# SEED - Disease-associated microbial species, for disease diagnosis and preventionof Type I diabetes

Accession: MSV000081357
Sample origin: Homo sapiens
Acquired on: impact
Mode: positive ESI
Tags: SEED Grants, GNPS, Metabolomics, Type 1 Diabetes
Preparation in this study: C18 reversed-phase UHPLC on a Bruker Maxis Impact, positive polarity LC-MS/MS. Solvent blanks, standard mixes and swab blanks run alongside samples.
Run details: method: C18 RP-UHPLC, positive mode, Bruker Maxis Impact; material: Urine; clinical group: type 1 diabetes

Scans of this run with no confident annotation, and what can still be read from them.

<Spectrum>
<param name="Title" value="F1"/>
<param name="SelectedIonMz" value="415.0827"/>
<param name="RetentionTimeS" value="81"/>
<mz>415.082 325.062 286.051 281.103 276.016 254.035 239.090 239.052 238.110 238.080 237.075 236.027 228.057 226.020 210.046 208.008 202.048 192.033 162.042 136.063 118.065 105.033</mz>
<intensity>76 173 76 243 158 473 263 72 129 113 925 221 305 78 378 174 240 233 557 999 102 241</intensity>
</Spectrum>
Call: Tentative formulas, best first: C16H19N2O9S+ (100% of fragment height). Top candidate: [M+H]+ of C16H18N2O9S. Assuming C16H19N2O9S+: peaks explained: 254.035 C7H12NO7S+, 238.110 C12H16NO4+, 237.075 C7H13N2O7+, 228.057 C6H14NO6S+, 210.046 C6H12NO5S+, 192.033 C6H10NO4S+, 162.042 C5H8NO5+, 136.063 C4H10NO4+, 118.065 C8H8N+, 105.033 C7H5O+. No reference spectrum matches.

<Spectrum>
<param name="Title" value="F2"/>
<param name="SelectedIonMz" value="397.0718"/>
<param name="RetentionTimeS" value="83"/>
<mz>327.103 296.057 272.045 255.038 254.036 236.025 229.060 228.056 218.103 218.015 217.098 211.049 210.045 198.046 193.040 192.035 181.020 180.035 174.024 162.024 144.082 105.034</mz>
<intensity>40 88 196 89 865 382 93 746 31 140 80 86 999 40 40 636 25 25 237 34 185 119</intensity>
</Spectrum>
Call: Tentative formulas, best first: C16H17N2O8S+ (98% of fragment height). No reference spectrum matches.

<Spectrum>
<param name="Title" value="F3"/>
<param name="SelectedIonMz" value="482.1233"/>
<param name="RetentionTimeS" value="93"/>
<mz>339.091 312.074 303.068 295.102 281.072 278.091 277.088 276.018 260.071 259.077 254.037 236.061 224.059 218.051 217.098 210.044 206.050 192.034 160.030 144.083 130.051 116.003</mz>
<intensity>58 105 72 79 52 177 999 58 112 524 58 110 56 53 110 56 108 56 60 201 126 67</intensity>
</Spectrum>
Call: Tentative formulas, best first: C21H25NO10P+ (100% of fragment height). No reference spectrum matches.

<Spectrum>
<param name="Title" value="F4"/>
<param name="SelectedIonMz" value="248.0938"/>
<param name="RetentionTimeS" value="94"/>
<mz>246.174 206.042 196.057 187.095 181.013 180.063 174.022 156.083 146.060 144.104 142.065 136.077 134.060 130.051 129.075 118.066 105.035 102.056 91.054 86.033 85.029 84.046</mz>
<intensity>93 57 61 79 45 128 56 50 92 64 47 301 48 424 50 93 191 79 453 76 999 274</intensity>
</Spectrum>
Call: C13H14NO4+; most likely C13H13NO4 as [M+H]+. No structure assigned.
Annotated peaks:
- 84.046 C4H6NO+
- 85.029 C4H5O2+
- 91.054 C7H7+
- 102.056 C4H8NO2+
- 105.035 C7H5O+
- 118.066 C8H8N+
- 130.051 C5H8NO3+
- 134.060 C8H8NO+
- 136.077 C8H10NO+
- 142.065 C10H8N+
- 146.060 C9H8NO+
- 156.083 C11H10N+ loss of C2H4O4

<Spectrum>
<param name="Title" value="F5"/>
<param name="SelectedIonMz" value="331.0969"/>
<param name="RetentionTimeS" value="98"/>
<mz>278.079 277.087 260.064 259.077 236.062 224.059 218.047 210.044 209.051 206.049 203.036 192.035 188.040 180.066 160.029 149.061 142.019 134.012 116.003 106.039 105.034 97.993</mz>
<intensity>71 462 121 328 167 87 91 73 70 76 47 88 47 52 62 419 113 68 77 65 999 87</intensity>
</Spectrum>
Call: Reads as calcium adduct ion (CaC12H21NO7+).

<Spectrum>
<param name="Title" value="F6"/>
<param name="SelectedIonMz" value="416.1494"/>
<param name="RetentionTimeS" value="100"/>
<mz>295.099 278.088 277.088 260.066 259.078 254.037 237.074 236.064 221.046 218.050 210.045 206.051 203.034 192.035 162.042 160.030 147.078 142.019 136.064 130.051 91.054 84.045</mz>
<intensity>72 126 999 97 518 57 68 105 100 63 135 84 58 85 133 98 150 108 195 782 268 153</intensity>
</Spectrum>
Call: Tentative formulas, best first: C20H22N3O7+ (96% of fragment height). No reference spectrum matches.

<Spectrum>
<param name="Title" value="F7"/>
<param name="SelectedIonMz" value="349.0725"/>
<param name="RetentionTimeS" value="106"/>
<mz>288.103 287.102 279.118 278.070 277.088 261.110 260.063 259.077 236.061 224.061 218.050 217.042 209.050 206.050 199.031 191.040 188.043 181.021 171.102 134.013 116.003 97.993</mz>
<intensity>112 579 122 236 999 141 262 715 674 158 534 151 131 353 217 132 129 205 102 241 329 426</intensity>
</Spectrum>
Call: Tentative formulas, best first: C12H17N2O8S+ (97% of fragment height). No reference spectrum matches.

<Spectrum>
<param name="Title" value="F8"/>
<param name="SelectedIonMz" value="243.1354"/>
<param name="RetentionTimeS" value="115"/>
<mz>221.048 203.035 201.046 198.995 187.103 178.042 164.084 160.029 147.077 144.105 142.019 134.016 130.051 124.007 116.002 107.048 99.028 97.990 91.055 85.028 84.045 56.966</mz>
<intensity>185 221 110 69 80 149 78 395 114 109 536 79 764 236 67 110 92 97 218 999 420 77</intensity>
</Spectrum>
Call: Tentative composition C11H19N2O4+. Likely class: Carboxylic acids and derivatives.
Annotated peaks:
- 84.045 C4H6NO+
- 85.028 C4H5O2+
- 91.055 C7H7+
- 107.048 C2H7N2O3+
- 130.051 C5H8NO3+
- 147.077 C5H11N2O3+ loss of C6H8O
Possible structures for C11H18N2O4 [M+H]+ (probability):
- 5-amino-2-(hex-2-enoylamino)-5-oxopentanoic acid, CCCC=CC(=O)NC(CCC(N)=O)C(=O)O (in silico) (0.11)
- not listed (0.89)

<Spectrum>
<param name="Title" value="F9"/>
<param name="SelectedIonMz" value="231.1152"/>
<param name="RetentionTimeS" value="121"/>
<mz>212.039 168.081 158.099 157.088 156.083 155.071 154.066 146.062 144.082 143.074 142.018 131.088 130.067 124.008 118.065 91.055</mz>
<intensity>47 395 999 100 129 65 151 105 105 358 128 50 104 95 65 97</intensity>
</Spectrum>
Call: Likely Tetrahydroharman-3-carboxylic acid, CC1NC(C(=O)O)Cc2c1[nH]c1ccccc21 (C13H14N2O2, [M+H]+). Likely class: Harmala alkaloids.
Annotated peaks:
- 91.055 C7H7+
- 118.065 C8H8N+
- 130.067 C9H8N+ indolylmethyl (quinolinium)
- 144.082 C10H10N+ loss of C3H5NO2
- 146.062 C9H8NO+ loss of C4H7NO
- 154.066 C11H8N+ loss of C2H7NO2
- 156.083 C11H10N+ loss of C2H5NO2
- 158.099 C11H12N+ loss of C2H3NO2
- 168.081 C12H10N+ loss of CH5NO2
Possible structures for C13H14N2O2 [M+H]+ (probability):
- Tetrahydroharman-3-carboxylic acid, CC1NC(C(=O)O)Cc2c1[nH]c1ccccc21 (0.84)
- not listed (0.16)

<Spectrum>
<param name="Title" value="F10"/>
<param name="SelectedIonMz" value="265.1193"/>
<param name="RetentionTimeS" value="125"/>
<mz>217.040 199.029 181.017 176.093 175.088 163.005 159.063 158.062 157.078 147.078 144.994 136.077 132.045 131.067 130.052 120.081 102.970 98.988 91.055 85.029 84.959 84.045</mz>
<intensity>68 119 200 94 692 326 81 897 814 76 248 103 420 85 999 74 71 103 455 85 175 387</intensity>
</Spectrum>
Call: Likely Phenylacetylglutamine, NC(=O)CCC(NC(=O)Cc1ccccc1)C(=O)O (C13H16N2O4, [M+H]+). Likely class: Carboxylic acids and derivatives. A better scan would help confirm this.
Annotated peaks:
- 84.045 C4H6NO+
- 85.029 C4H5O2+
- 91.055 C7H7+ benzyl/tropylium
- 120.081 C8H10N+
- 130.052 C5H8NO3+ (*C(CCC(N)=O)C(=O)O)
- 132.045 C8H6NO+
- 136.077 C8H10NO+ (*NC(=O)Cc1ccccc1)
- 147.078 C5H11N2O3+ (*NC(CCC(N)=O)C(=O)O)
- 157.078 C10H9N2+
- 158.062 C10H8NO+
- 175.088 C10H11N2O+ loss of C3H6O3
Possible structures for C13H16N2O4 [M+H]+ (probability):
- Phenylacetylglutamine, NC(=O)CCC(NC(=O)Cc1ccccc1)C(=O)O (0.88)
- not listed (0.12)

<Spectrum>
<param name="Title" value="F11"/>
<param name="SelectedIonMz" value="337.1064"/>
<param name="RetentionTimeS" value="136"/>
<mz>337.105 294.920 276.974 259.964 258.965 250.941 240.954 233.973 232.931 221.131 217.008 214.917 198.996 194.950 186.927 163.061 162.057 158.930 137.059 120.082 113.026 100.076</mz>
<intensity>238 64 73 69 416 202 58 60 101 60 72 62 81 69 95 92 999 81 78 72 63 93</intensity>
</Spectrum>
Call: Tentative composition C18H18NaO5+. Another ion of the same compound would help confirm this. Much of the strong signal is not assigned to this ion.

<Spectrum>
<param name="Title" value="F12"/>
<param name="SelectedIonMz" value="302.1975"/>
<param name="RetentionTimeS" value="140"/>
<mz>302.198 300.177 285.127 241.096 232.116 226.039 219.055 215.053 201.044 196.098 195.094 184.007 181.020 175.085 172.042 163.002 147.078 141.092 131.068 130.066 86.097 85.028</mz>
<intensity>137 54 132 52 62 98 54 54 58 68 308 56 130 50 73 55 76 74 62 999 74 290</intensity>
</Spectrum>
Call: Tentative composition C15H28NO5+. A better scan would help confirm this.
Annotated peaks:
- 85.028 C4H5O2+
- 86.097 C5H12N+
- 130.066 C9H8N+
- 141.092 C8H13O2+
- 302.198 C15H28NO5+ precursor

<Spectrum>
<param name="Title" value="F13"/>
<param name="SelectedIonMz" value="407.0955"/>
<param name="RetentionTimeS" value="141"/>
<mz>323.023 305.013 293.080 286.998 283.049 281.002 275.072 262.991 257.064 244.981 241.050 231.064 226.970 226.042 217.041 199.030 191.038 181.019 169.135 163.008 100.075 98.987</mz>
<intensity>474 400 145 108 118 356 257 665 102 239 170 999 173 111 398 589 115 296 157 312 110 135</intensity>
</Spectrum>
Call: Tentative composition C17H20NaO10+. A better scan would help confirm this. Much of the strong signal is not assigned to this ion.

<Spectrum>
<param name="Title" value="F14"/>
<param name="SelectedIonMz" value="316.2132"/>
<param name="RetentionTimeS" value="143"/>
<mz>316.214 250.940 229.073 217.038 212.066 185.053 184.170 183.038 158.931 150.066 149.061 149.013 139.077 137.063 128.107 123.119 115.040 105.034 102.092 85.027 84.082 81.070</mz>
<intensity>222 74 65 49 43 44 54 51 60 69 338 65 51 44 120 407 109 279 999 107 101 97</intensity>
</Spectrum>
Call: C16H30NO5+; most likely C16H29NO5 as [M+H]+. No structure assigned. Likely class: Fatty Acyls.
Annotated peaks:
- 81.070 C6H9+
- 84.082 C5H10N+
- 102.092 C5H12NO+
- 105.034 C7H5O+
- 115.040 C5H7O3+
- 123.119 C9H15+
- 128.107 C7H14NO+
- 139.077 C8H11O2+
- 149.061 C9H9O2+
- 184.170 C11H22NO+
- 316.214 C16H30NO5+ precursor
Possible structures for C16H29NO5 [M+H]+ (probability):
- COC(=O)CCC(=O)OCCN1C(C)(C)CC(O)CC1(C)C (0.21)
- COC(=O)CCC(=O)OC1CC(C)(C)N(CCO)C(C)(C)C1 (in silico) (0.06)
- not listed (0.73)

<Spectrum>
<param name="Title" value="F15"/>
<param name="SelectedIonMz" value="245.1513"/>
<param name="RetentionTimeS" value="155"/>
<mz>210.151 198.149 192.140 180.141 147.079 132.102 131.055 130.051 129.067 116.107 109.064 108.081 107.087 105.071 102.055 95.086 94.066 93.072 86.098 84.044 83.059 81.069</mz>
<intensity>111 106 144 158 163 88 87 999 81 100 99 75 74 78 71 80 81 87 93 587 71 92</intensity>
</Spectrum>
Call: Likely hexanoylglutamine, CCCCCC(=O)NC(CCC(N)=O)C(=O)O (C11H20N2O4, [M+H]+). Likely class: Carboxylic acids and derivatives.
Annotated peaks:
- 81.069 C6H9+
- 83.059 C4H7N2+
- 84.044 C4H6NO+
- 86.098 C5H12N+
- 93.072 C7H9+
- 94.066 C6H8N+
- 95.086 C7H11+
- 102.055 C4H8NO2+
- 105.071 C8H9+
- 107.087 C8H11+
- 108.081 C7H10N+
- 109.064 C7H9O+
- 116.107 C6H14NO+ (*NC(=O)CCCCC)
- 129.067 C5H9N2O2+
- 130.051 C5H8NO3+ (*C(CCC(N)=O)C(=O)O)
- 132.102 C6H14NO2+
- 147.079 C5H11N2O3+ (*NC(CCC(N)=O)C(=O)O)
Possible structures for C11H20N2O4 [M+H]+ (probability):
- hexanoylglutamine, CCCCCC(=O)NC(CCC(N)=O)C(=O)O (0.70)
- not listed (0.30)

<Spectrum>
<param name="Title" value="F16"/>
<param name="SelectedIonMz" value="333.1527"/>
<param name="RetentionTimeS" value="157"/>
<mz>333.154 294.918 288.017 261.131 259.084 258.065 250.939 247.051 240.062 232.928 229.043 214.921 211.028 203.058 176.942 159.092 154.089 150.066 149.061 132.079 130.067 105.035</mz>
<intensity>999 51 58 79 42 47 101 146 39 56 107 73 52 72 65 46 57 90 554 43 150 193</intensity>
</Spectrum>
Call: Fragments with one fitting formula: 154.089 C8H12NO2+, 130.067 C9H8N+. Possible markers: 130.067 (indole methylene). No formula scored well. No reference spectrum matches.

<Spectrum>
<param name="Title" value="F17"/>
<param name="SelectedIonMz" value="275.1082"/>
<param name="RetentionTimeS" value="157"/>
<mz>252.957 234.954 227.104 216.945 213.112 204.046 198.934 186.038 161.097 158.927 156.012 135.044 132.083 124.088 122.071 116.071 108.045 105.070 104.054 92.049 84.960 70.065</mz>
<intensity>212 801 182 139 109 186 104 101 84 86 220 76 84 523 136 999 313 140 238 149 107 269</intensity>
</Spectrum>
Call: C11H19N2O4S+; most likely C11H18N2O4S as [M+H]+. No structure assigned.
Annotated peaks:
- 70.065 C4H8N+
- 92.049 C6H6N+
- 104.054 C4H10NS+
- 105.070 C8H9+
- 108.045 C6H6NO+
- 116.071 C5H10NO2+
- 132.083 C9H10N+
- 135.044 C8H7O2+
- 156.012 C6H6NO2S+
- 186.038 C11H8NS+ loss of H11NO4
- 213.112 C11H17O4+ loss of H2N2S
- 227.104 C10H15N2O4+ loss of CH4S
Possible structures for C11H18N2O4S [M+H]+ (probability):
- CSCCC(NC=O)C(=O)N1CCCC1C(=O)O (in silico) (0.21)
- not listed (0.79)

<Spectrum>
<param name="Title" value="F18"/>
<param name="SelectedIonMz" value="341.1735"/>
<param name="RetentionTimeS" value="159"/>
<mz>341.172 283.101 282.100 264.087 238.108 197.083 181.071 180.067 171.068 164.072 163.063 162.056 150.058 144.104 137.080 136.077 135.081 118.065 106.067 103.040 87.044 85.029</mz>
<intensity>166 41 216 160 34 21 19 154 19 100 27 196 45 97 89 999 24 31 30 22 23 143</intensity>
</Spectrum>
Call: Tentative composition C16H25N2O6+.
Annotated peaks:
- 85.029 C4H5O2+
- 136.077 C8H10NO+
- 144.104 C7H14NO2+
- 150.058 C8H8NO2+
- 162.056 C9H8NO2+
- 164.072 C9H10NO2+
- 180.067 C9H10NO3+
- 264.087 C13H14NO5+ loss of C3H11NO
- 282.100 C13H16NO6+ loss of C3H9N
- 341.172 C16H25N2O6+ precursor

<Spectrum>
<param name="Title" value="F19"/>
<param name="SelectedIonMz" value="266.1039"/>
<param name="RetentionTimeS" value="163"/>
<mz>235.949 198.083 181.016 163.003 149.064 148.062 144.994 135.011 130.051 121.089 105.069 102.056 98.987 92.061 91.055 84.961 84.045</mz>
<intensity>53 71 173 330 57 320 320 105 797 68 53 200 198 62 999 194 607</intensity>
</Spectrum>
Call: [M+H]+ of C13H15NO5; best candidate, uncertain: N-Phenylacetylglutamic acid, O=C(O)CCC(NC(=O)Cc1ccccc1)C(=O)O. Likely class: Carboxylic acids and derivatives.
Annotated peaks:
- 84.045 C4H6NO+
- 91.055 C7H7+
- 102.056 C4H8NO2+
- 130.051 C5H8NO3+
- 148.062 C5H10NO4+
- 181.016 C8H5O5+ loss of C5H11N
Possible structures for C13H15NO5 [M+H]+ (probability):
- N-Phenylacetylglutamic acid, O=C(O)CCC(NC(=O)Cc1ccccc1)C(=O)O (0.56)
- not listed (0.44)

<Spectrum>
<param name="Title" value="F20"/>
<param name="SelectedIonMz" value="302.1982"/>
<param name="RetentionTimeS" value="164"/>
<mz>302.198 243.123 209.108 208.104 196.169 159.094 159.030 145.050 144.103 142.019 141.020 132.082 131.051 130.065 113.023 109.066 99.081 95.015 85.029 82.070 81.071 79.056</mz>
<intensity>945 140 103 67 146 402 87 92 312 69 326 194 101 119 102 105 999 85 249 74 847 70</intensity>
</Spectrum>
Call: Tentative composition C15H28NO5+.
Annotated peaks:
- 79.056 C6H7+
- 81.071 C6H9+
- 85.029 C4H5O2+
- 99.081 C6H11O+
- 109.066 C7H9O+
- 113.023 C5H5O3+
- 130.065 C9H8N+
- 131.051 C9H7O+
- 132.082 C9H10N+
- 141.020 C6H5O4+
- 144.103 C7H14NO2+
- 145.050 C6H9O4+
- 159.030 C6H7O5+
- 196.169 C12H22NO+
- 243.123 C12H19O5+ loss of C3H9N
- 302.198 C15H28NO5+ precursor

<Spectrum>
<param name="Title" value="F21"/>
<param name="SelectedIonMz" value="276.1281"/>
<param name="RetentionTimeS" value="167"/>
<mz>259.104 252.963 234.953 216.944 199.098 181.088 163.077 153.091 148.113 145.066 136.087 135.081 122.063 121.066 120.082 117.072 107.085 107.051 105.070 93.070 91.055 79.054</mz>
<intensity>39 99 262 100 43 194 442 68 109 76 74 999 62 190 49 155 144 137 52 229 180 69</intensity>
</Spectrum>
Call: Tentative composition C12H22NO4S+. The call may need more than this one scan.
Annotated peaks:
- 79.054 C6H7+
- 91.055 C7H7+
- 93.070 C7H9+
- 105.070 C8H9+
- 107.051 C7H7O+
- 107.085 C8H11+
- 117.072 C9H9+
- 120.082 C8H10N+
- 121.066 C8H9O+
- 135.081 C9H11O+
- 145.066 C10H9O+
- 148.113 C10H14N+
- 153.091 C9H13O2+
- 163.077 C10H11O2+
- 181.088 C10H13O3+ loss of C2H9NOS
- 199.098 C10H15O4+ loss of C2H7NS
Possible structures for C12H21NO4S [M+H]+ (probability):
- 2-(7-carboxyheptyl)-1,3-thiazolidine-4-carboxylic acid, O=C(O)CCCCCCCC1NC(C(=O)O)CS1 (0.25)
- not listed (0.75)

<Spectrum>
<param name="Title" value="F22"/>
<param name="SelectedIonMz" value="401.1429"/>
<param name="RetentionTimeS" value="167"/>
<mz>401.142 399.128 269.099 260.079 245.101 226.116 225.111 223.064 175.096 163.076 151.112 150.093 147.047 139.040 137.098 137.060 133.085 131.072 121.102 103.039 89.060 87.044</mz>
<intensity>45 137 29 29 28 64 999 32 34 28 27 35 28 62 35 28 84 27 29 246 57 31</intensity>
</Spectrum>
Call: Tentative composition C16H26NaO10+. Another ion of the same compound would help confirm this.
Annotated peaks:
- 89.060 C4H9O2+
- 103.039 C4H7O3+
- 133.085 C6H13O3+
- 139.040 C7H7O3+
- 225.111 C10H18NaO4+
- 401.142 C16H26NaO10+ precursor
